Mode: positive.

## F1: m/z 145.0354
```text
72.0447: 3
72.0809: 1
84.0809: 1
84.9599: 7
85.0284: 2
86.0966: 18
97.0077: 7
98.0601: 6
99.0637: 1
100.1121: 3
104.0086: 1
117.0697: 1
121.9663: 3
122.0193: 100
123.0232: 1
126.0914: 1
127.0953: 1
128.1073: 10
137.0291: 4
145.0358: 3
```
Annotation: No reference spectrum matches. No confident formula. tR 40 s.

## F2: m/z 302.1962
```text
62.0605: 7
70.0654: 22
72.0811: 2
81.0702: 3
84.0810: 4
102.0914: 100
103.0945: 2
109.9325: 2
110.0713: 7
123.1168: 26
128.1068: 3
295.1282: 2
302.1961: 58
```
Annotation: Tentatively CC1(C)CC(OC(=O)CCC(=O)O)CC(C)(C)N1CCO (C15H27NO5, [M+H]+). Confidence 0.63. tR 40 s.
Structure candidates for C15H27NO5 [M+H]+, most likely first: CC1(C)CC(OC(=O)CCC(=O)O)CC(C)(C)N1CCO, p=63%; CC1(C)CC(O)CC(C)(C)N1CCOC(=O)CCC(=O)O, p=5%; CCON1C(C)(C)CC(OC(=O)CCC(=O)O)CC1(C)C, p=4%; CC(O)N1C(C)(C)CC(OC(=O)CCC(=O)O)CC1(C)C, p=3%; none of these, p=25%
Peak assignments: 302.1961: C15H28NO5+ precursor; 123.1168: C9H15+; 102.0914: C5H12NO+; 84.0810: C5H10N+; 70.0654: C4H8N+; 62.0605: C2H8NO+

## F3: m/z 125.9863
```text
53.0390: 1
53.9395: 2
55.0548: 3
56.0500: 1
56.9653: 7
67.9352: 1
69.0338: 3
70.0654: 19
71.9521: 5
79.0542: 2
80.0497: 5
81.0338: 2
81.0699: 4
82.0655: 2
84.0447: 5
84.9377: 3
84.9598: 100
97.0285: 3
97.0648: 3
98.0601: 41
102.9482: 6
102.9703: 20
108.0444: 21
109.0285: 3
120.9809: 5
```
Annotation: Reads as calcium adduct ion (CaC3H4NO2+). Confidence 0.65. tR 40 s.

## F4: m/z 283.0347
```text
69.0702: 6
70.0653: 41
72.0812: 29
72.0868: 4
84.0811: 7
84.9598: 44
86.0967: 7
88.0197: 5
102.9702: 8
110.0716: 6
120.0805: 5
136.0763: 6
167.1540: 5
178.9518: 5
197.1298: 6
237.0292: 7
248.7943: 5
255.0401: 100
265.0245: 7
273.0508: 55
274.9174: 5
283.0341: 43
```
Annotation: Reads as calcium adduct ion (CaC8H11N4O5+). Confidence 0.64. tR 40 s.

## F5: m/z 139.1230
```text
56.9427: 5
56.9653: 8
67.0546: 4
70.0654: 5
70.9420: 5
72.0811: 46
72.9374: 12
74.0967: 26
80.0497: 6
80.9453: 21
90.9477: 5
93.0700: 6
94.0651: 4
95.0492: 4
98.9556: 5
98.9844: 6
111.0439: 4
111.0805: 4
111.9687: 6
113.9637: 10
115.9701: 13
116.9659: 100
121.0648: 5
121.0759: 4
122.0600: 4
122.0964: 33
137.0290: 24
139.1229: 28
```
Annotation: Ion formula C8H15N2+; adduct and structure open. Much of the strong signal is not assigned to this ion. tR 41 s.

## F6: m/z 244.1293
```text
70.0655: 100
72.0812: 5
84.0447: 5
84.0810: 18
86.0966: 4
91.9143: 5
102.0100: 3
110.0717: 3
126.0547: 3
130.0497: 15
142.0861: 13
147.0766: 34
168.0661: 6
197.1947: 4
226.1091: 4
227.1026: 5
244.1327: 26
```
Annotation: [M+H]+ of C10H17N3O4; probably Pro-Gln, NC(=O)CCC(NC(=O)C1CCCN1)C(=O)O or a near isomer. Likely class: Carboxylic acids and derivatives. Confidence 0.81. tR 42 s.
Structure candidates for C10H17N3O4 [M+H]+, most likely first: Pro-Gln, NC(=O)CCC(NC(=O)C1CCCN1)C(=O)O, p=81%; none of these, p=19%
Peak assignments: 227.1026: C10H15N2O4+; 168.0661: C8H10NO3+; 147.0766: C5H11N2O3+; 142.0861: C7H12NO2+; 130.0497: C5H8NO3+; 84.0810: C5H10N+; 84.0447: C4H6NO+; 72.0812: C4H10N+; 70.0655: C4H8N+

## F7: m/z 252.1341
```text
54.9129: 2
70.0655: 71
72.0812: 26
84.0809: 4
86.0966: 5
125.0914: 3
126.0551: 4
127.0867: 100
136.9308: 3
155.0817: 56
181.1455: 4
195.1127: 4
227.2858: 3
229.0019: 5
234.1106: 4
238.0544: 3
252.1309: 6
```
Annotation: Tentative composition C12H18N3O3+. Confidence 0.79. tR 42 s.
Structure candidates for C12H19N3O4 [M+H-H2O]+, most likely first: Gly-Pro-Pro, NCC(=O)N1CCCC1C(=O)N1CCCC1C(=O)O, p=30%; none of these, p=70%
Peak assignments: 195.1127: C10H15N2O2+; 155.0817: C7H11N2O2+; 127.0867: C6H11N2O+; 86.0966: C5H12N+; 72.0812: C4H10N+; 70.0655: C4H8N+

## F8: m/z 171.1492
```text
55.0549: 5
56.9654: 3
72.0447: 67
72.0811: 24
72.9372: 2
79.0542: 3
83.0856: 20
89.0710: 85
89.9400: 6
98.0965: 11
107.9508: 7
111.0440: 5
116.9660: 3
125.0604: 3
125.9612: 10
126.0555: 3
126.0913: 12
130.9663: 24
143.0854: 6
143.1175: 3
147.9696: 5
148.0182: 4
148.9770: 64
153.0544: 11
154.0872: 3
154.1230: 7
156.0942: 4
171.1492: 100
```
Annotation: Tentatively 3-Cyclohexyl-1,1-dimethylurea, CN(C)C(=O)NC1CCCCC1 (C9H18N2O, [M+H]+). Confidence 0.57. tR 43 s.
Structure candidates for C9H18N2O [M+H]+, most likely first: 3-Cyclohexyl-1,1-dimethylurea, CN(C)C(=O)NC1CCCCC1, p=57%; none of these, p=43%
Peak assignments: 171.1492: C9H19N2O+ precursor; 154.1230: C9H16NO+; 126.0913: C7H12NO+; 98.0965: C6H12N+; 89.0710: C3H9N2O+; 83.0856: C6H11+; 72.0811: C4H10N+; 72.0447: C3H6NO+; 55.0549: C4H7+

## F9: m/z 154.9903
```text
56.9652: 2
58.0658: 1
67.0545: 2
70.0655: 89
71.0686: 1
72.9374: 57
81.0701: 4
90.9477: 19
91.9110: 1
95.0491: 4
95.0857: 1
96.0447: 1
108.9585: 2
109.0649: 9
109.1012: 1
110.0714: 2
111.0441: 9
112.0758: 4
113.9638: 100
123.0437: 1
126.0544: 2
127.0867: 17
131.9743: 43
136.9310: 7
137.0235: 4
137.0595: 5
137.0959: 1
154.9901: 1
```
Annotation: Reads as iron adduct ion (FeC4H7N2O+). Confidence 0.95. tR 44 s.

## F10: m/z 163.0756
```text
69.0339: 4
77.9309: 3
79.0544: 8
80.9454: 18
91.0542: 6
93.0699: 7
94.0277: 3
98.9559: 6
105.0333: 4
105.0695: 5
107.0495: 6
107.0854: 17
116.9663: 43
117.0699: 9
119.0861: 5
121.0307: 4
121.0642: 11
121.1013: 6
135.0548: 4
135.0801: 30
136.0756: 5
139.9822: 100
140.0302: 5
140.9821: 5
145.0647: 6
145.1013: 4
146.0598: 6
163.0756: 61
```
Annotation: Ion formula C10H11O2+; adduct and structure open. This scan alone may not settle the call. tR 46 s.

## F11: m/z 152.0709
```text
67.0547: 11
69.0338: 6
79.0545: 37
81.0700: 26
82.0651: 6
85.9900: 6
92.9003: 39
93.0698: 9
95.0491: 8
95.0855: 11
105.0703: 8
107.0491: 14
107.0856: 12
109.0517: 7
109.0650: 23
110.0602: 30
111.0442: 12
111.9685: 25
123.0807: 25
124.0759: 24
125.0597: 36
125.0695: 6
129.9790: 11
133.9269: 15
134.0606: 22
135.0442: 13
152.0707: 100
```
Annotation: Ion formula C8H10NO2+; adduct and structure open. Confidence 0.98. tR 46 s.
Structure candidates for C8H9NO2 [M+H]+, most likely first: 1,2,3,6-Tetrahydrophthalimide, O=C1NC(=O)C2CC=CCC12, p=37%; Mandelamide, NC(=O)C(O)c1ccccc1, p=6%; Phenylglycine, NC(C(=O)O)c1ccccc1, p=5%; none of these, p=52%
Peak assignments: 152.0707: C8H10NO2+ precursor; 135.0442: C8H7O2+; 134.0606: C8H8NO+; 125.0597: C7H9O2+; 124.0759: C7H10NO+; 111.0442: C6H7O2+; 110.0602: C6H8NO+; 109.0650: C7H9O+; 109.0517: C6H7NO+•; 107.0491: C7H7O+; 95.0491: C6H7O+; 93.0698: C7H9+; 82.0651: C5H8N+; 81.0700: C6H9+; 79.0545: C6H7+; 69.0338: C4H5O+; 67.0547: C5H7+

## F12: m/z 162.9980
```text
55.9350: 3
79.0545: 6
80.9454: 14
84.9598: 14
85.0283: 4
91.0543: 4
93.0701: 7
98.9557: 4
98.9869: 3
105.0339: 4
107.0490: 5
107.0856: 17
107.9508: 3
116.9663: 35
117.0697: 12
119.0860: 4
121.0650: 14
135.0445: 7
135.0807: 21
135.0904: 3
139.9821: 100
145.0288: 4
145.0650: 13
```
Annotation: Likely inorganic or metal-containing ion. This scan alone may not settle the call. Confidence 0.78. tR 48 s.

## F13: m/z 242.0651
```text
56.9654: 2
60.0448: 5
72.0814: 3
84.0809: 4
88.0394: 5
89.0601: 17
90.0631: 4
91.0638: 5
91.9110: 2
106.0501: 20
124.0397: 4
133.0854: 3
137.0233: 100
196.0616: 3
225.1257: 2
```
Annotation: Tentatively N-(2,3-Dihydroxybenzoyl)-serine, O=C(NC(CO)C(=O)O)c1cccc(O)c1O (C10H11NO6, [M+H]+). Likely class: Carboxylic acids and derivatives. Confidence 0.50. tR 50 s.
Structure candidates for C10H11NO6 [M+H]+, most likely first: N-(2,3-Dihydroxybenzoyl)-serine, O=C(NC(CO)C(=O)O)c1cccc(O)c1O, p=50%; 2-[(2,4-dihydroxybenzoyl)amino]-3-hydroxypropanoic acid, O=C(NC(CO)C(=O)O)c1ccc(O)cc1O, p=14%; 2-[(2,6-dihydroxybenzoyl)amino]-3-hydroxypropanoic acid, O=C(NC(CO)C(=O)O)c1c(O)cccc1O, p=7%; none of these, p=29%
Peak assignments: 137.0233: C7H5O3+; 106.0501: C3H8NO3+; 89.0601: C4H9O2+; 88.0394: C3H6NO2+; 60.0448: C2H6NO+

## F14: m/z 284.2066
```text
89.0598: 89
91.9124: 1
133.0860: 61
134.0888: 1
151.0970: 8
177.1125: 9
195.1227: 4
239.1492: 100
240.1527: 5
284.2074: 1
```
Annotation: Tentatively 3,6,9,12,15-Pentaoxaheptadecan-1-ol, CCOCCOCCOCCOCCOCCO (C12H26O6, [M+NH4]+). Likely class: Organooxygen compounds. Confidence 0.55. tR 52 s.
Structure candidates for C12H26O6 [M+NH4]+, most likely first: 3,6,9,12,15-Pentaoxaheptadecan-1-ol, CCOCCOCCOCCOCCOCCO, p=55%; none of these, p=45%
Peak assignments: 284.2074: C12H30NO6+ precursor; 239.1492: C10H23O6+; 195.1227: C8H19O5+; 151.0970: C6H15O4+; 133.0860: C6H13O3+; 89.0598: C4H9O2+

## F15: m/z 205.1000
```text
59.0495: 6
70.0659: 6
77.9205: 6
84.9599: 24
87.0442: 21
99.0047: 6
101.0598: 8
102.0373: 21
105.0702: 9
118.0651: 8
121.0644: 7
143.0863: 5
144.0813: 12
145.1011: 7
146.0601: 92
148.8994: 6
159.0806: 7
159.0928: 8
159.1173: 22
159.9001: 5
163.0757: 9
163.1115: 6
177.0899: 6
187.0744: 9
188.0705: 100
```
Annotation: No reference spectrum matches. No confident formula. Low-mass fragments fit 105.0702 C8H9+, 101.0598 C5H9O2+, 87.0442 C4H7O2+, 59.0495 C3H7O+. tR 52 s.

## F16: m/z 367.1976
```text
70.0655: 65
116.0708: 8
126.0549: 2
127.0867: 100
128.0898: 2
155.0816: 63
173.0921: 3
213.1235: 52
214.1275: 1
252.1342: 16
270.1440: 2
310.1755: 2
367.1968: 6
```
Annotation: Tentatively NCC(=O)N1CCCC1C(=O)N1CCCC1C(=O)N1CCCC1C(=O)O or a related isomer (C17H26N4O5, [M+H]+). Likely class: Polypeptides. Confidence 0.65. tR 53 s.
Structure candidates for C17H26N4O5 [M+H]+, most likely first: NCC(=O)N1CCCC1C(=O)N1CCCC1C(=O)N1CCCC1C(=O)O, p=65%; none of these, p=35%
Peak assignments: 367.1968: C17H27N4O5+ precursor; 252.1342: C12H18N3O3+; 213.1235: C10H17N2O3+; 155.0816: C7H11N2O2+; 127.0867: C6H11N2O+; 116.0708: C5H10NO2+; 70.0655: C4H8N+

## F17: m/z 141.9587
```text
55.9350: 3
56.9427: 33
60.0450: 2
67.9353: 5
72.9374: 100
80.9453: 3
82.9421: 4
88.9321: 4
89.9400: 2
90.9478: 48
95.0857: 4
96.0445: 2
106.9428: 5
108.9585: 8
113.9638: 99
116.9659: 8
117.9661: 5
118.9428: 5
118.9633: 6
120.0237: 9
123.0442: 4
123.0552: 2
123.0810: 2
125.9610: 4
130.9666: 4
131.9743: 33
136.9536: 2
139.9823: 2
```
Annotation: Likely inorganic or metal-containing ion. Confidence 0.80. tR 54 s.

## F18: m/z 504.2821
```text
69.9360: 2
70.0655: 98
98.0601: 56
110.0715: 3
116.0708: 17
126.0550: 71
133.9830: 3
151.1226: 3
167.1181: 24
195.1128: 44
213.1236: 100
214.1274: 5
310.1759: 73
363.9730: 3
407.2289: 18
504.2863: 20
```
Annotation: Tentatively O=C(O)C1CCCN1C(=O)C1CCCN1C(=O)C1CCCN1C(=O)C1CCCN1C(=O)C1CCCN1 or a related isomer (C25H37N5O6, [M+H]+). Confidence 0.53. tR 54 s.
Structure candidates for C25H37N5O6 [M+H]+, most likely first: O=C(O)C1CCCN1C(=O)C1CCCN1C(=O)C1CCCN1C(=O)C1CCCN1C(=O)C1CCCN1, p=46%; none of these, p=54%
Peak assignments: 504.2863: C25H38N5O6+ precursor; 407.2289: C20H31N4O5+; 310.1759: C15H24N3O4+; 213.1236: C10H17N2O3+; 195.1128: C10H15N2O2+; 167.1181: C9H15N2O+; 126.0550: C6H8NO2+; 116.0708: C5H10NO2+; 98.0601: C5H8NO+; 70.0655: C4H8N+

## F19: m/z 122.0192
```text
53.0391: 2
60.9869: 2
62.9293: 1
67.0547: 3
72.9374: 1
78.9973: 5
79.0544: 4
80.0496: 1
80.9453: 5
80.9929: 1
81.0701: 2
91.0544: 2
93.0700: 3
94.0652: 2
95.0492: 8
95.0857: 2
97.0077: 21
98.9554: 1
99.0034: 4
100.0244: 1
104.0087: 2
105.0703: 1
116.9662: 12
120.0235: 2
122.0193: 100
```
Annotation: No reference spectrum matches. No confident formula. tR 55 s.

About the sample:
Source: Homo sapiens
Mass spectrometer: Q Exactive
Sample: time: 10:00 h; material: saliva; extract: 80% methanol
Title: SEED - Saliva Dataset
Keywords: saliva, human, SEED
Repository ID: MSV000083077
